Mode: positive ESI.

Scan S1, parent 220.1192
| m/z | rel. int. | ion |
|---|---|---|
| 83.0618 | 196 |  |
| 85.0773 | 188 | C4H9N2+ |
| 95.0610 | 259 | C5H7N2+ |
| 96.0572 | 133 |  |
| 97.0765 | 331 | C5H9N2+ |
| 98.0726 | 170 |  |
| 109.0776 | 287 |  |
| 110.0716 | 565 | C5H8N3+ |
| 111.0920 | 376 | C6H11N2+ |
| 112.0872 | 999 | C5H10N3+ |
| 121.0775 | 134 |  |
| 122.0730 | 269 |  |
| 123.0932 | 202 |  |
| 134.0730 | 225 |  |
| 136.0888 | 488 |  |
| 137.0820 | 817 | C6H9N4+ (C4H5NO lost) |
| 137.1090 | 143 |  |
| 138.0677 | 136 |  |
| 138.1024 | 495 | C7H12N3+ (C3H2N2O lost) |
| 149.0842 | 191 |  |
| 150.1049 | 153 |  |
| 151.0997 | 216 |  |
| 153.1152 | 145 |  |
| 161.0821 | 276 | C8H9N4+ (C2H5NO lost) |
| 162.1025 | 334 | C9H12N3+ (CH2N2O lost) |
| 163.0977 | 323 | C8H11N4+ (C2H3NO lost) |
| 164.1207 | 135 |  |
| 175.1000 | 135 |  |
| 176.0959 | 144 |  |
| 177.1162 | 316 |  |
| 178.1115 | 478 |  |
| 179.0924 | 662 | C8H11N4O+ (C2H3N lost) |
| 179.1317 | 305 |  |
| 203.1317 | 137 |  |
| 204.1279 | 137 |  |
| 220.1198 | 236 | C10H14N5O+ precursor |
Identity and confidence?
Tentative composition C10H14N5O+. Observed at 6.5 min.

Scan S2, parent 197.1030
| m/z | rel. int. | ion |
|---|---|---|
| 83.0618 | 173 |  |
| 85.0297 | 144 | C4H5O2+ |
| 85.0765 | 296 | C4H9N2+ |
| 87.0566 | 165 | C3H7N2O+ |
| 95.0616 | 119 | C5H7N2+ |
| 97.0775 | 211 |  |
| 98.0728 | 137 |  |
| 100.0771 | 187 |  |
| 101.0724 | 67 |  |
| 109.0776 | 114 |  |
| 110.0728 | 999 |  |
| 111.0932 | 326 |  |
| 112.0517 | 125 | C4H6N3O+ (C4H7NO lost) |
| 112.0874 | 564 | C5H10N3+ (C3H3NO2 lost) |
| 113.0722 | 122 | C5H9N2O+ (C3H4N2O lost) |
| 113.0826 | 350 | C4H9N4+ (C4H4O2 lost) |
| 114.1030 | 200 | C5H12N3+ (C3HNO2 lost) |
| 117.0336 | 144 |  |
| 124.0889 | 138 |  |
| 126.0679 | 127 |  |
| 126.1036 | 89 | C6H12N3+ (C2HNO2 lost) |
| 136.0884 | 113 |  |
| 137.0823 | 480 | C6H9N4+ (C2H4O2 lost) |
| 138.0676 | 68 | C6H8N3O+ (C2H5NO lost) |
| 138.1024 | 332 | C7H12N3+ (CHNO2 lost) |
| 139.0885 | 70 |  |
| 140.0470 | 82 |  |
| 151.0978 | 823 | C7H11N4+ (CH2O2 lost) |
| 153.1155 | 231 |  |
| 155.0580 | 109 |  |
| 155.0700 | 161 | C6H9N3O2+• |
| 155.0925 | 522 | C6H11N4O+ (C2H2O lost) |
| 158.0605 | 183 |  |
| 179.0928 | 549 | C8H11N4O+ (H2O lost) |
| 179.1318 | 196 |  |
| 197.1063 | 275 | C8H13N4O2+ precursor |
What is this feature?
Ion C8H13N4O2+, likely [M+H]+ of C8H12N4O2; structure open. Observed at 6.5 min.
Candidates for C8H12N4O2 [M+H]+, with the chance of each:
  2-acetamido-3-(1H-imidazol-5-yl)propanamide, CC(=O)NC(Cc1cnc[nH]1)C(N)=O 9%
  N-acetyl-2-amino-3-(1H-imidazol-5-yl)propanamide, CC(=O)NC(=O)C(N)Cc1cnc[nH]1 6%
  CC(=N)NC(Cc1cnc[nH]1)C(=O)O (in silico) 3%
  other 82%

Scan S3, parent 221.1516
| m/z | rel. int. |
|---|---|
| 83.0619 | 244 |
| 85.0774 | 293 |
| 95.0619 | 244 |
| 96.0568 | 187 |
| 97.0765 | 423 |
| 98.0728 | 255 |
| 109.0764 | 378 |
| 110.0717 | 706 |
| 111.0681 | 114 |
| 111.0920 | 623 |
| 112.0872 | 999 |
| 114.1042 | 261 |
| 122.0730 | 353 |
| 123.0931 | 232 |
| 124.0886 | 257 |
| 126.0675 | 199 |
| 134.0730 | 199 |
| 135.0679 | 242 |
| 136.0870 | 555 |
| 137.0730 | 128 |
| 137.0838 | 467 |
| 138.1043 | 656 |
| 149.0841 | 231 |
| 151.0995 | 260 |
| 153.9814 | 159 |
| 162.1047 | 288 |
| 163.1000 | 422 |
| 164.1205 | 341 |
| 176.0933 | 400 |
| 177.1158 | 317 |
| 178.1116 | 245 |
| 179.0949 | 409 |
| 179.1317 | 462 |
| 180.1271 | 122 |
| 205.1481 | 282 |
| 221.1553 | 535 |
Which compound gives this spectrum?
Precursor loses C2H7N to 176.0933. Small ions: 136.0870 C7H10N3+, 112.0872 C5H10N3+, 110.0717 C5H8N3+. Possible markers: 110.0717 (histidine immonium). Observed at 6.5 min.

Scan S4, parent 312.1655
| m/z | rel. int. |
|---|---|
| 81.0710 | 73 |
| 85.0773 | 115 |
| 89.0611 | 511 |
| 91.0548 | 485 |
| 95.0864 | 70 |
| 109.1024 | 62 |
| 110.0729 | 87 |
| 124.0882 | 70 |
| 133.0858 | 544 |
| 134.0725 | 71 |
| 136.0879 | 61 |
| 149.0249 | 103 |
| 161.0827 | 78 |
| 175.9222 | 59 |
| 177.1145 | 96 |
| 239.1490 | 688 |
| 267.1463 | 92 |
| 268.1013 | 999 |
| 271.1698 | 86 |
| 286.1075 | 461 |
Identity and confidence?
Small ions: 161.0827 C8H9N4+, 95.0864 C7H11+, 91.0548 C7H7+. Possible markers: 91.0548 (benzyl or tropylium). Observed at 6.5 min.

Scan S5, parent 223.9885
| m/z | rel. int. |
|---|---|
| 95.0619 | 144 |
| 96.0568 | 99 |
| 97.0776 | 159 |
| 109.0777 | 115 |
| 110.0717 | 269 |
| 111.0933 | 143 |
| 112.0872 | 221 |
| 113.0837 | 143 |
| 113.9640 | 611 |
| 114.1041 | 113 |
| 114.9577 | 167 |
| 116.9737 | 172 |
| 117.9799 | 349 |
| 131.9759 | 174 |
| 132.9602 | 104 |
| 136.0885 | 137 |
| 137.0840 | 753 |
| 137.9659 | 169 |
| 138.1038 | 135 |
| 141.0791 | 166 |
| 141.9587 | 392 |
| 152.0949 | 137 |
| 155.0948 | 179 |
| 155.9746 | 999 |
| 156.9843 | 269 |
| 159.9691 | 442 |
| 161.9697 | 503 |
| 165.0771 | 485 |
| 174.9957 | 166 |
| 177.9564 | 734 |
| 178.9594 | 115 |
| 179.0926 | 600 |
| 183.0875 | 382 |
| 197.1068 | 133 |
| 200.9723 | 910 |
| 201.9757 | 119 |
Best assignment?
Reads as inorganic or metal-containing ion. A better scan would help confirm this. Observed at 6.8 min.

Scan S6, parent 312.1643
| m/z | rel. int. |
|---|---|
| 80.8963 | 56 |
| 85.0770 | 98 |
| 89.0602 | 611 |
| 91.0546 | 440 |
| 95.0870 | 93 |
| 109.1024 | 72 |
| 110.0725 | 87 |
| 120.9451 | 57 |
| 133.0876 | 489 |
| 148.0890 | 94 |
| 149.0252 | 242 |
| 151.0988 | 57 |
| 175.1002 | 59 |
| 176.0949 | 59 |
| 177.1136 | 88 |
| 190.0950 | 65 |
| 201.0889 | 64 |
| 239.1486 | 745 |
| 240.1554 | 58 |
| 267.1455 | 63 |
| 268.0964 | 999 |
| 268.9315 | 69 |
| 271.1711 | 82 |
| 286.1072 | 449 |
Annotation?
Small ions: 91.0546 C7H7+, 89.0602 C4H9O2+, 85.0770 C4H9N2+. Possible markers: 91.0546 (benzyl or tropylium), 89.0602 (polyethylene glycol unit). Observed at 6.9 min.

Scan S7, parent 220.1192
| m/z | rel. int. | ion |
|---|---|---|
| 83.0617 | 273 |  |
| 95.0609 | 410 | C5H7N2+ |
| 96.0570 | 172 |  |
| 97.0765 | 352 | C5H9N2+ |
| 98.0726 | 192 |  |
| 109.0775 | 269 |  |
| 110.0728 | 730 |  |
| 111.0682 | 152 |  |
| 111.0919 | 446 | C6H11N2+ |
| 112.0873 | 999 | C5H10N3+ |
| 121.0775 | 189 |  |
| 122.0729 | 311 |  |
| 124.0883 | 284 |  |
| 134.0730 | 273 |  |
| 135.0683 | 215 | C8H9NO+• |
| 136.0869 | 532 | C7H10N3+ (C3H4N2O lost) |
| 137.0822 | 896 | C6H9N4+ (C4H5NO lost) |
| 138.1042 | 596 |  |
| 139.0995 | 175 |  |
| 149.0840 | 214 |  |
| 150.1044 | 193 |  |
| 151.0978 | 345 | C7H11N4+ (C3H3NO lost) |
| 161.0844 | 221 |  |
| 162.1029 | 421 | C9H12N3+ (CH2N2O lost) |
| 163.1000 | 280 |  |
| 175.1003 | 221 |  |
| 176.0956 | 219 |  |
| 177.1135 | 393 |  |
| 178.1088 | 615 | C8H12N5+ (C2H2O lost) |
| 178.1360 | 208 |  |
| 179.0924 | 945 | C8H11N4O+ (C2H3N lost) |
| 179.1293 | 371 |  |
| 202.1107 | 136 |  |
| 203.1316 | 214 |  |
| 204.1275 | 283 |  |
| 220.1217 | 346 | C10H14N5O+ precursor |
Which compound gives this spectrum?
Tentative composition C10H14N5O+. Observed at 7.0 min.

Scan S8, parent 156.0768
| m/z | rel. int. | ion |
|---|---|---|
| 83.0610 | 37 |  |
| 84.0822 | 16 |  |
| 85.0766 | 60 | C4H9N2+ (C2HNO2 lost) |
| 86.0615 | 29 |  |
| 87.0567 | 131 |  |
| 87.0931 | 47 |  |
| 95.0608 | 39 |  |
| 96.0812 | 25 |  |
| 97.0663 | 22 |  |
| 97.0765 | 169 | C5H9N2+ (CHNO2 lost) |
| 98.0616 | 22 |  |
| 98.0727 | 43 |  |
| 98.0968 | 98 |  |
| 99.0569 | 27 |  |
| 100.0772 | 23 |  |
| 109.0775 | 21 |  |
| 110.0716 | 999 | C5H8N3+ (CH2O2 lost) |
| 111.0686 | 19 |  |
| 111.0762 | 57 |  |
| 111.0919 | 123 |  |
| 112.0510 | 25 |  |
| 112.0875 | 79 | C5H10N3+ (CO2 lost) |
| 113.0715 | 37 |  |
| 113.0837 | 23 |  |
| 113.1076 | 50 |  |
| 114.0667 | 48 | C4H8N3O+ (C2H2O lost) |
| 114.0927 | 19 |  |
| 114.1028 | 150 |  |
| 115.0884 | 21 |  |
| 115.1074 | 17 |  |
| 138.1043 | 86 |  |
| 139.0867 | 32 |  |
| 139.1080 | 19 |  |
| 139.1247 | 61 |  |
| 140.1199 | 70 |  |
| 156.0769 | 32 | C6H10N3O2+ precursor |
Which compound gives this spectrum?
Tentatively histidine, NC(Cc1c[nH]cn1)C(=O)O (C6H9N3O2, [M+H]+). Observed at 7.0 min.
Candidates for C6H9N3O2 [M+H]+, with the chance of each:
  histidine, NC(Cc1c[nH]cn1)C(=O)O 54%
  other 46%

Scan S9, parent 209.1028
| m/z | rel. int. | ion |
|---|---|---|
| 83.0617 | 73 |  |
| 86.0615 | 63 |  |
| 95.0619 | 52 |  |
| 97.0766 | 127 | C5H9N2+ |
| 98.0718 | 126 | C4H8N3+ |
| 109.0764 | 96 | C6H9N2+ |
| 110.0728 | 157 |  |
| 111.0569 | 52 |  |
| 111.0920 | 111 | C6H11N2+ (C3H2N2O2 lost) |
| 112.0874 | 123 | C5H10N3+ (C4H3NO2 lost) |
| 114.1040 | 50 |  |
| 117.9612 | 108 |  |
| 122.0729 | 189 |  |
| 123.0932 | 69 |  |
| 124.0885 | 134 |  |
| 125.0836 | 57 |  |
| 125.1087 | 49 | C7H13N2+ (C2N2O2 lost) |
| 126.0676 | 61 |  |
| 138.1044 | 99 |  |
| 139.0996 | 68 |  |
| 140.0836 | 46 |  |
| 149.0617 | 60 |  |
| 149.0844 | 72 |  |
| 150.0682 | 372 |  |
| 150.1027 | 124 | C8H12N3+ (CHNO2 lost) |
| 151.0997 | 75 |  |
| 152.1203 | 59 |  |
| 163.0979 | 210 | C8H11N4+ (CH2O2 lost) |
| 164.0818 | 95 | C8H10N3O+ (CH3NO lost) |
| 165.1158 | 108 |  |
| 166.1113 | 53 |  |
| 167.0925 | 78 | C7H11N4O+ (C2H2O lost) |
| 167.1317 | 47 |  |
| 168.0767 | 999 | C7H10N3O2+ (C2H3N lost) |
| 169.0828 | 48 |  |
| 193.1477 | 55 |  |
What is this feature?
Tentative composition C9H13N4O2+. Observed at 7.1 min.

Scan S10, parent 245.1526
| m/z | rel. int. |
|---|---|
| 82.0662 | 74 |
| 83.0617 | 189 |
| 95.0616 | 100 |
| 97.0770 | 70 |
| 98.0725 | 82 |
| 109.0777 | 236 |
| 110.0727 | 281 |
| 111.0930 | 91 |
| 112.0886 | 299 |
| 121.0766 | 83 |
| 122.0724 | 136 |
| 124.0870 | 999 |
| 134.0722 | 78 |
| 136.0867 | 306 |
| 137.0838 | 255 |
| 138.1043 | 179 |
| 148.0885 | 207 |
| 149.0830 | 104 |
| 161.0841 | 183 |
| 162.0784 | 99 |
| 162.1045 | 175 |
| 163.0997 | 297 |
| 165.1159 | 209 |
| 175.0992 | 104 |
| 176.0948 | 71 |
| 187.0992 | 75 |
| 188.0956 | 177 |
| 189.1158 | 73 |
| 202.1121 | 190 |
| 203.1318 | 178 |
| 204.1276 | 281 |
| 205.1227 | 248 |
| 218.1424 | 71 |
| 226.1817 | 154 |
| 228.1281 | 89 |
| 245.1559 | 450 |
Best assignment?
Small ions: 136.0867 C7H10N3+, 124.0870 C6H10N3+, 97.0770 C5H9N2+. Observed at 7.3 min.

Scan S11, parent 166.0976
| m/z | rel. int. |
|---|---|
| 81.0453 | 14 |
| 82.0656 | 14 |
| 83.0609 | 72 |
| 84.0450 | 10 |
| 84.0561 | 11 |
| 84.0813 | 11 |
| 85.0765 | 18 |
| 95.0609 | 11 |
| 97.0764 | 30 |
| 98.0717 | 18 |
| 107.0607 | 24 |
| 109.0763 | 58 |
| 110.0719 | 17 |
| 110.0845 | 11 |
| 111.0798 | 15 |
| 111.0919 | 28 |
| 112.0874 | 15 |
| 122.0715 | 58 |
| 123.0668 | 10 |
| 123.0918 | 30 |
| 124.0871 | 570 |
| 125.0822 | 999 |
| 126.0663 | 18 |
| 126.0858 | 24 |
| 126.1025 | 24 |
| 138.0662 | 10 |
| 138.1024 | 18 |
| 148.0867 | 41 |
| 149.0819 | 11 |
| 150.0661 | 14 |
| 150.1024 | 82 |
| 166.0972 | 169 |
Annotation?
Ion formula C8H12N3O+; adduct and structure open. A better scan would help confirm this. Observed at 7.4 min.

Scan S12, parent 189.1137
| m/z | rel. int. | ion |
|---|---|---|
| 80.0500 | 179 | C5H6N+ |
| 81.0453 | 84 | C4H5N2+ |
| 83.0609 | 47 | C4H7N2+ |
| 87.9773 | 37 |  |
| 95.0607 | 57 | C5H7N2+ (C5H6N2 lost) |
| 104.0086 | 64 |  |
| 106.0530 | 36 |  |
| 107.0607 | 755 | C6H7N2+ (C4H6N2 lost) |
| 108.0556 | 195 | C5H6N3+ (C5H7N lost) |
| 108.0637 | 51 |  |
| 109.0761 | 62 | C6H9N2+ (C4H4N2 lost) |
| 110.0716 | 105 | C5H8N3+ (C5H5N lost) |
| 111.0795 | 89 |  |
| 120.0560 | 49 | C6H6N3+ (C4H7N lost) |
| 121.0764 | 49 | C7H9N2+ (C3H4N2 lost) |
| 122.0714 | 162 | C6H8N3+ (C4H5N lost) |
| 123.0663 | 32 |  |
| 124.0870 | 167 | C6H10N3+ (C4H3N lost) |
| 132.0557 | 38 |  |
| 134.0711 | 40 | C7H8N3+ (C3H5N lost) |
| 136.0865 | 73 | C7H10N3+ (C3H3N lost) |
| 146.0713 | 48 | C8H8N3+ (C2H5N lost) |
| 147.0662 | 125 | C7H7N4+ (C3H6 lost) |
| 147.0786 | 51 |  |
| 148.0868 | 974 | C8H10N3+ (C2H3N lost) |
| 148.9964 | 51 |  |
| 149.0231 | 53 |  |
| 149.0819 | 999 | C7H9N4+ (C3H4 lost) |
| 150.0895 | 191 |  |
| 150.1022 | 51 | C8H12N3+ (C2HN lost) |
| 161.0821 | 64 | C8H9N4+ (C2H4 lost) |
| 163.0977 | 115 | C8H11N4+ (C2H2 lost) |
| 167.0067 | 137 |  |
| 172.0868 | 52 | C10H10N3+ (NH3 lost) |
| 173.0818 | 165 | C9H9N4+ (CH4 lost) |
| 189.1134 | 877 | C10H13N4+ precursor |
Identity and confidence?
Tentative composition C10H13N4+. Observed at 7.4 min.

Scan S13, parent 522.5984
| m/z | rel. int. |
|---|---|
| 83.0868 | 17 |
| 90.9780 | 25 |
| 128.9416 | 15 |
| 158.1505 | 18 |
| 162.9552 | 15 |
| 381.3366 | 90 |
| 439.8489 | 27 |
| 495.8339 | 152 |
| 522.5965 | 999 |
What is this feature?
Reads as inorganic or metal-containing ion. Observed at 7.4 min.

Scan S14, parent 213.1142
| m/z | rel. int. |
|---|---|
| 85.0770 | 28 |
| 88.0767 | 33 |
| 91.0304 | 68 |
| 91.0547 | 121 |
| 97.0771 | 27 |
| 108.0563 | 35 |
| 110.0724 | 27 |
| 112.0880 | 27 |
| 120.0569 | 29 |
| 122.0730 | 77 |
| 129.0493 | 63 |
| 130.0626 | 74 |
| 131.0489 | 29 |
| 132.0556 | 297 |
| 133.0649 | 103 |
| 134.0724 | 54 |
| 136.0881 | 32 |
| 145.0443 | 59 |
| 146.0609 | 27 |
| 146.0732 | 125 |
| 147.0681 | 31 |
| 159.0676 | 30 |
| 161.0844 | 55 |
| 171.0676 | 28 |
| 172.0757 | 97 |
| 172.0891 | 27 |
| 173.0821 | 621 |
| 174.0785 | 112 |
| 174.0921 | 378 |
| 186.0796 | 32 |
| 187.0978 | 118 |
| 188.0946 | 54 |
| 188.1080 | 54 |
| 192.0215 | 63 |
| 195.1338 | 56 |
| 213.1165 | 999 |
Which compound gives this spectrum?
Small ions: 132.0556 C7H6N3+, 91.0547 C7H7+, 88.0767 C4H10NO+. Possible markers: 91.0547 (benzyl or tropylium). Observed at 7.4 min.

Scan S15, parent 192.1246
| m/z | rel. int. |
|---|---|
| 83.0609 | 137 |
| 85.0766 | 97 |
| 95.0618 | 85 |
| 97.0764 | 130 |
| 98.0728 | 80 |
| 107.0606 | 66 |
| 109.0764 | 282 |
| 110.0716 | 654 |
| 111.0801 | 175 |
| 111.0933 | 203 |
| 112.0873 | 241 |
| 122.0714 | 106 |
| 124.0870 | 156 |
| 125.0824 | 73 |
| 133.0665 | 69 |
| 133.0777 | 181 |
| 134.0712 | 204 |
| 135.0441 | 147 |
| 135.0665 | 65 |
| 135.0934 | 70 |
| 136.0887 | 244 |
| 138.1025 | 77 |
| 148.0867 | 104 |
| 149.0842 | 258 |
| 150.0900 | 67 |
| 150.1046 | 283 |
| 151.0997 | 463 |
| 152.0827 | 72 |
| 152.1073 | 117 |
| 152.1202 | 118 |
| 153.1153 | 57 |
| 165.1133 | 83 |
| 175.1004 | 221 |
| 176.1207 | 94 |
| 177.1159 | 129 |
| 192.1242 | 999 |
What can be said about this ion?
Ion formula C9H14N5+; adduct and structure open. This ion alone may not settle the call. Observed at 7.5 min.

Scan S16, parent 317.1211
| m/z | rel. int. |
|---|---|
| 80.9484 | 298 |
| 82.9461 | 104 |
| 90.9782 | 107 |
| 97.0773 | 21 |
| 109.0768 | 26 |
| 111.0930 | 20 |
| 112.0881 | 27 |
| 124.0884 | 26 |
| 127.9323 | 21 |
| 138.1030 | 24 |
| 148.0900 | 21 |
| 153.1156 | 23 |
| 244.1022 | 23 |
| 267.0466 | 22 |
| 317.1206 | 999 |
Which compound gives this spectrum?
Small ions: 138.1030 C7H12N3+, 109.0768 C6H9N2+. Observed at 7.5 min.

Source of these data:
MS platform: Q Exactive
Study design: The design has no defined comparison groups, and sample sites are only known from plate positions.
Sample: method: Q Exactive, data-dependent MS/MS; run type: blank
Dataset: Wide MS Course Human Habitat Group 1
Repository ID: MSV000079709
